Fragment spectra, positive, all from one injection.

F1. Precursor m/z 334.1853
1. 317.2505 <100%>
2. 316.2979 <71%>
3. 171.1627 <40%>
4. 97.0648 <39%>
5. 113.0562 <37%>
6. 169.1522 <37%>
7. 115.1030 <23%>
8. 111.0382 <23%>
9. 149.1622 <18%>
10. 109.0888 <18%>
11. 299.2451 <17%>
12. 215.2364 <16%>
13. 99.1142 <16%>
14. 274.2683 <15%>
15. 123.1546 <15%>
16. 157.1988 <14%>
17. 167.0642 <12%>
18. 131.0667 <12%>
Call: Best ion formula, uncertain: C15H28NO7+. This spectrum alone may not be enough to confirm it. Retention time: 10.0 min.

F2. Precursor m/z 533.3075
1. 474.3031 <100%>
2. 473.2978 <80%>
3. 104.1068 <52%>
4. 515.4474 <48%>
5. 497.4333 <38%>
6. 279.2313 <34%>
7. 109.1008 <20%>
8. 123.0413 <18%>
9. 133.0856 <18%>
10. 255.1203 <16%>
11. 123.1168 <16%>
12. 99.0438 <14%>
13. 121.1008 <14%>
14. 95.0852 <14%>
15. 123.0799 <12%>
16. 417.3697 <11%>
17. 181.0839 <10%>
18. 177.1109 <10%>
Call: By mass alone: 123.1168 C9H15+, 121.1008 C9H13+, 109.1008 C8H13+, 104.1068 C5H14NO+, 95.0852 C7H11+. Possible markers: 104.1068 (choline). Retention time: 10.0 min.

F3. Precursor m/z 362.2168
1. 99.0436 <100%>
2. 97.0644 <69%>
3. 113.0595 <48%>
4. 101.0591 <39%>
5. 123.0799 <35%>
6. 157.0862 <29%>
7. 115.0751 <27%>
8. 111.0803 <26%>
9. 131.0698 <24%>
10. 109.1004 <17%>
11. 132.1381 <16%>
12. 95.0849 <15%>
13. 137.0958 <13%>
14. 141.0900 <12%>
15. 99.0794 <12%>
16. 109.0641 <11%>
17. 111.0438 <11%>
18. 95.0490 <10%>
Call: Ion C17H32NO7+, likely [M+NH4]+ of C17H28O7; structure open. Retention time: 10.0 min.
Annotated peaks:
- 95.0490 C6H7O+
- 95.0849 C7H11+
- 97.0644 C6H9O+
- 99.0436 C5H7O2+
- 99.0794 C6H11O+
- 101.0591 C5H9O2+
- 109.0641 C7H9O+
- 109.1004 C8H13+
- 111.0438 C6H7O2+
- 111.0803 C7H11O+
- 113.0595 C6H9O2+
- 115.0751 C6H11O2+
- 123.0799 C8H11O+
- 131.0698 C6H11O3+
- 137.0958 C9H13O+
- 141.0900 C8H13O2+
- 157.0862 C8H13O3+

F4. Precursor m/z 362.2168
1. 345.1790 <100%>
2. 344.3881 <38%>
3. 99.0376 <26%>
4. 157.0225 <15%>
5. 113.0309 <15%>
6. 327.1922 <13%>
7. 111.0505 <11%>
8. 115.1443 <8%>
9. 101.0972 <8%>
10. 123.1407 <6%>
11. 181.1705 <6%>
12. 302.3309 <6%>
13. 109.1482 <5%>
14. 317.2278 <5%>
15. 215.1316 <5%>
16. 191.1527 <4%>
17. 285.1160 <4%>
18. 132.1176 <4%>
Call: Composition C17H32NO7+; not identified further. A better scan would help confirm this. Retention time: 10.0 min.

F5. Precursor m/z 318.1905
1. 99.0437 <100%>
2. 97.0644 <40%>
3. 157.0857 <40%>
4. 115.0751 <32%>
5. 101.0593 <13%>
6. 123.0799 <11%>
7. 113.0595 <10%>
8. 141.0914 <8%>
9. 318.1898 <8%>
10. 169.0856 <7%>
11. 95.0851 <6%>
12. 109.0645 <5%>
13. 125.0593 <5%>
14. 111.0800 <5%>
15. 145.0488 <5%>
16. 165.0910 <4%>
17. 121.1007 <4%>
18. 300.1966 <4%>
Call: Ion C15H28NO6+, likely [M+NH4]+ of C15H24O6; structure open. Retention time: 10.0 min.
Candidates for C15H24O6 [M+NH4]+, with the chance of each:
- CC=COC1C(C2COC(C)(C)O2)OC2OC(C)(C)OC21 (0.11)
- something else (0.89)
Annotated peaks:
- 95.0851 C7H11+
- 97.0644 C6H9O+
- 99.0437 C5H7O2+
- 101.0593 C5H9O2+
- 109.0645 C7H9O+
- 111.0800 C7H11O+
- 113.0595 C6H9O2+
- 115.0751 C6H11O2+
- 123.0799 C8H11O+ loss of C7H17NO5
- 125.0593 C7H9O2+ loss of C8H19NO4
- 141.0914 C8H13O2+ loss of C7H15NO4
- 145.0488 C6H9O4+ loss of C9H19NO2
- 157.0857 C8H13O3+ loss of C7H15NO3
- 165.0910 C10H13O2+ loss of C5H15NO4
- 169.0856 C9H13O3+ loss of C6H15NO3
- 318.1898 C15H28NO6+ (precursor)

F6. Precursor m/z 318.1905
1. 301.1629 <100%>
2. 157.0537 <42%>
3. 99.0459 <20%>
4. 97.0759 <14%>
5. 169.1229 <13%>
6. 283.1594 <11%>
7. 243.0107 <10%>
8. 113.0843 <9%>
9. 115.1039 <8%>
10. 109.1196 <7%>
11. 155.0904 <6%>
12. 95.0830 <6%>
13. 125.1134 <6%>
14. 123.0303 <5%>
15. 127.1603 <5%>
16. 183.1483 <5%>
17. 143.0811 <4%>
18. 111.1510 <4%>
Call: Ion C15H28NO6+, likely [M+NH4]+ of C15H24O6; structure open. A better scan would help confirm this. Retention time: 10.1 min.
Annotated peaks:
- 169.1229 C10H17O2+ loss of C5H11NO4
- 301.1629 C15H25O6+ loss of NH3

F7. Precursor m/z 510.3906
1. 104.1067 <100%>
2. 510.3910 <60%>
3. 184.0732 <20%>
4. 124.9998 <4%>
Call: Likely the lipid LPC O-18:0 (C26H56NO6P, [M+H]+). Retention time: 10.1 min.
Annotated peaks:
- 104.1067 C5H14NO+
- 184.0732 C5H15NO4P+
- 510.3910 C26H57NO6P+ (precursor)

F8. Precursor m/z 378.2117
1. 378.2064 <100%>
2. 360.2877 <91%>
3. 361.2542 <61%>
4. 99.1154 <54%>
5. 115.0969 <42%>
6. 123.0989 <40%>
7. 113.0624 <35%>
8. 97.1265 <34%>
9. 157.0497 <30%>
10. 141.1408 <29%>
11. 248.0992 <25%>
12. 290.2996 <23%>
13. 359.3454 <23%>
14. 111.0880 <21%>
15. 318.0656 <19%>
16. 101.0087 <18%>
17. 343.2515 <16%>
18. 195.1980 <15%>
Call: By mass alone: 115.0969 C4H11N4+. Retention time: 10.2 min.

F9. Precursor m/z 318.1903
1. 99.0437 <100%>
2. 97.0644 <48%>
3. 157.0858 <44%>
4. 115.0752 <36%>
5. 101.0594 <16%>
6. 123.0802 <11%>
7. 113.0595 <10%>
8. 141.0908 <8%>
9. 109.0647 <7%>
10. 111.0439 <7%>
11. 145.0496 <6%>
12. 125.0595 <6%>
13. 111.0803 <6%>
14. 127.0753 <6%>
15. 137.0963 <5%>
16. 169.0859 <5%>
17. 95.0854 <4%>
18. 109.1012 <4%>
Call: Ion C15H28NO6+, likely [M+NH4]+ of C15H24O6; structure open. Retention time: 10.2 min.
Candidates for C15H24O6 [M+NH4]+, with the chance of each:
- CC=COC1C(C2COC(C)(C)O2)OC2OC(C)(C)OC21 (0.11)
- something else (0.89)
Annotated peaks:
- 95.0854 C7H11+
- 97.0644 C6H9O+
- 99.0437 C5H7O2+
- 101.0594 C5H9O2+
- 109.0647 C7H9O+
- 109.1012 C8H13+
- 111.0439 C6H7O2+
- 111.0803 C7H11O+
- 113.0595 C6H9O2+
- 115.0752 C6H11O2+
- 123.0802 C8H11O+ loss of C7H17NO5
- 125.0595 C7H9O2+ loss of C8H19NO4
- 127.0753 C7H11O2+ loss of C8H17NO4
- 137.0963 C9H13O+ loss of C6H15NO5
- 141.0908 C8H13O2+ loss of C7H15NO4
- 145.0496 C6H9O4+ loss of C9H19NO2
- 157.0858 C8H13O3+ loss of C7H15NO3
- 169.0859 C9H13O3+ loss of C6H15NO3

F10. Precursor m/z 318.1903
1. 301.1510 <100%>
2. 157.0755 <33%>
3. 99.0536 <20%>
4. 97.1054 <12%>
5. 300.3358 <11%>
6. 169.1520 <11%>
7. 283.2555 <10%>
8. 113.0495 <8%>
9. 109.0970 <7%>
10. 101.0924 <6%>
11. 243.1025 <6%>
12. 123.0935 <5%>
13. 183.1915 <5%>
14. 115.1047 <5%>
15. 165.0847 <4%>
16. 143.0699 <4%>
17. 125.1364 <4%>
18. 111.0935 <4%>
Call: Composition C15H28NO6+; not identified further. A better scan would help confirm this. Retention time: 10.2 min.

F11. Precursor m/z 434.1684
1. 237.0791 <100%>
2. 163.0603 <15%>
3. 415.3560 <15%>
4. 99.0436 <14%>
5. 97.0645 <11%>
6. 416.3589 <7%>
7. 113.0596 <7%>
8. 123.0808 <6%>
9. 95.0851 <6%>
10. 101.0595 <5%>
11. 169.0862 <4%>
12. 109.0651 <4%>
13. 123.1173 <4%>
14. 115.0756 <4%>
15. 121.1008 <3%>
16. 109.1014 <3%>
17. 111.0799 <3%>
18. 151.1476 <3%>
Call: By mass alone: 123.0808 C8H11O+, 113.0596 C6H9O2+, 95.0851 C7H11+. Retention time: 10.2 min.

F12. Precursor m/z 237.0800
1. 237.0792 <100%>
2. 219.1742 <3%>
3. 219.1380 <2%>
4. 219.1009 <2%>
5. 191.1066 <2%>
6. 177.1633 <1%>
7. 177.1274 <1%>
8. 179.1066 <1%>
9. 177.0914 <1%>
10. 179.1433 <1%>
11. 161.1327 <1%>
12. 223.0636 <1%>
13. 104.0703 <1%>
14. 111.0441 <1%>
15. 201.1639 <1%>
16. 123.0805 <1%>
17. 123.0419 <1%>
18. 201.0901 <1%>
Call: By mass alone: 123.0805 C8H11O+. Retention time: 10.3 min.

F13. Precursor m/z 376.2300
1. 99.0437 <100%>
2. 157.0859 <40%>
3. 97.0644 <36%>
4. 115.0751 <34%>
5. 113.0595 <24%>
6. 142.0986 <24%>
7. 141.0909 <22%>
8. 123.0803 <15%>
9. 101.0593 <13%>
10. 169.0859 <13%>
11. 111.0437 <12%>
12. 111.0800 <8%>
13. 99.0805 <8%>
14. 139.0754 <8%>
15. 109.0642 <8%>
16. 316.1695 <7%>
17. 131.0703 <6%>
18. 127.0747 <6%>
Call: Formula candidates: C18H34NO7+ 0.69; C16H35NNaO7+ 0.14. The first would be C18H33NO7 as [M+H]+. Under C18H34NO7+: peaks explained: 169.0859 C9H13O3+, 157.0859 C8H13O3+, 141.0909 C8H13O2+, 139.0754 C8H11O2+, 131.0703 C6H11O3+, 127.0747 C7H11O2+, 123.0803 C8H11O+, 115.0751 C6H11O2+, 113.0595 C6H9O2+, 111.0800 C7H11O+, 111.0437 C6H7O2+, 109.0642 C7H9O+, 101.0593 C5H9O2+, 99.0805 C6H11O+, 99.0437 C5H7O2+, 97.0644 C6H9O+. Retention time: 10.3 min.

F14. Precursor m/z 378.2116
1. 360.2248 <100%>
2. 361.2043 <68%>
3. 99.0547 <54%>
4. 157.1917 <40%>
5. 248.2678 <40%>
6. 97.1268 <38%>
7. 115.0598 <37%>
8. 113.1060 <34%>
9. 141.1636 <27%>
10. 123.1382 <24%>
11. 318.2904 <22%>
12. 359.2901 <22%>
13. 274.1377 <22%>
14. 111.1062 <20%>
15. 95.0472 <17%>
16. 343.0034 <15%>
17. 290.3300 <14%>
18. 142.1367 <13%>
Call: By mass alone: 141.1636 C10H21+, 99.0547 C4H7N2O+. Retention time: 10.3 min.

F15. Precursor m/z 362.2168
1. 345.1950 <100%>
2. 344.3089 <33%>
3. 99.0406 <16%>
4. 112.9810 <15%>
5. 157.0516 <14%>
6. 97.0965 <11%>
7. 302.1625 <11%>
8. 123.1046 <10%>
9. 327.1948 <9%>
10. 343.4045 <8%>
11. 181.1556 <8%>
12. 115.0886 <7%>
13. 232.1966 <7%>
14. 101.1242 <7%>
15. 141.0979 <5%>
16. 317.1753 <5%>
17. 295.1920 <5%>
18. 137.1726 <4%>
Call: Composition C17H32NO7+; not identified further. A better scan would help confirm this. Retention time: 10.3 min.

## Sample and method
Instrument: LTQ Velos ETD
Sample: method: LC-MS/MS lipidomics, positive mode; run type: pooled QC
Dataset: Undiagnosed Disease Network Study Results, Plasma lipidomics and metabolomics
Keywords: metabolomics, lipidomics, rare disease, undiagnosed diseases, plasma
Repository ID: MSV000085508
